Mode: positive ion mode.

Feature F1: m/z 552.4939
strong (>30%): 262.254 [C18H32N+] 534.486 [C34H64NO3+ (H2O lost)]
medium (5-30%): 91.062 107.089 123.115 [C9H15+] 142.952 158.123 196.205 [C13H26N+] 209.110 250.253 [C17H32N+] 251.264 256.265 [C16H34NO+] 263.258 266.247 [C17H32NO+] 271.258 278.179 280.261 [C18H34NO+] 281.237 299.189 437.222 511.286 516.476 [C34H62NO2+ (2 H2O lost)] 517.483 518.484 535.499 537.502 550.625
weak (<5%): 138.136 193.192 211.133 [C12H19O3+] 231.209 [C17H27+] 234.218 247.164 249.183 [C16H25O2+] 314.294 383.269
Assignment: Best ion formula, uncertain: C34H66NO4+. tR 553 s.

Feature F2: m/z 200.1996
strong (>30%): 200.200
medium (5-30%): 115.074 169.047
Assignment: Best ion formula, uncertain: C12H26NO+. This scan alone may not settle the call. tR 553 s.

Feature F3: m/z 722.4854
strong (>30%): 495.267 [C30H40O4P+] 551.332 [C34H48O4P+] 607.391 [C38H56O4P+] 663.452 [C42H64O4P+ (C2H5NO lost)] 664.453
medium (5-30%): 251.043 327.076 [C18H16O4P+] 328.085 383.142 439.200 [C26H32O4P+] 440.212 496.270 497.270 552.335 608.397 665.465 [C42H66O4P+ (C2H3NO lost)]
weak (<5%): 117.094 133.091 167.096 213.159 223.146 281.250 304.234 380.246 384.140 419.297 421.276 424.275 438.679 441.204 495.337 553.324 666.469 685.416 688.540 719.595
Assignment: Best ion formula, uncertain: C44H69NO5P+. tR 551 s.

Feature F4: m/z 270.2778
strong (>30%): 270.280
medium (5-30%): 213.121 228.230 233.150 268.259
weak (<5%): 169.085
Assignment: Best ion formula, uncertain: C17H36NO+. This scan alone may not settle the call. tR 554 s.

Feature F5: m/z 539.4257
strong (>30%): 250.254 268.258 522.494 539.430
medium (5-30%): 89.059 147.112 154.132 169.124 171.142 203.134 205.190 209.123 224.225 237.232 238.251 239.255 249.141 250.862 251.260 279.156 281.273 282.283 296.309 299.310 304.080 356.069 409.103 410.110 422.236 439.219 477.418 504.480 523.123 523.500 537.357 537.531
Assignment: By mass alone: 89.059 C4H9O2+. tR 554 s.

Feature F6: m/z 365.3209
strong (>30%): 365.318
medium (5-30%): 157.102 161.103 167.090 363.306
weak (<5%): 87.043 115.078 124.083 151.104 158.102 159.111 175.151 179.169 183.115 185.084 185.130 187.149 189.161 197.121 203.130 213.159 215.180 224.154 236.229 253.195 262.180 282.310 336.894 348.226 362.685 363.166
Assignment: Best ion formula, uncertain: C27H41+. This scan alone may not settle the call. tR 554 s.

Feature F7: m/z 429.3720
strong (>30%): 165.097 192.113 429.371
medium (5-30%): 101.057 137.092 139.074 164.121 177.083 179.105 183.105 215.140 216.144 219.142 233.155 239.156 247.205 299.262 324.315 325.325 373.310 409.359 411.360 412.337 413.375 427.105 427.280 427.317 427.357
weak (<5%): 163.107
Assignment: Best ion formula, uncertain: C29H49O2+. tR 548 s.

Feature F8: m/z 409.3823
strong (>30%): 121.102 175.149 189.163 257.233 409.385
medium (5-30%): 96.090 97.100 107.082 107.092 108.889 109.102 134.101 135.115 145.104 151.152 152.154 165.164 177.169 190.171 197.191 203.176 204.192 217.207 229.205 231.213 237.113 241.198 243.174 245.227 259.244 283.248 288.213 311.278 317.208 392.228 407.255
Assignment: Best ion formula, uncertain: C30H49+. Much of the strong signal is not assigned to this ion. tR 552 s.

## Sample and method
Organism: Homo sapiens
Mass spectrometer: maXis
Preparation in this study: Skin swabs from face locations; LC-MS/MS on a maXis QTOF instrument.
Time: day 1, 24 hours after first use
Material: facial skin swab
Treatment: Colgate facial cleanser
Study: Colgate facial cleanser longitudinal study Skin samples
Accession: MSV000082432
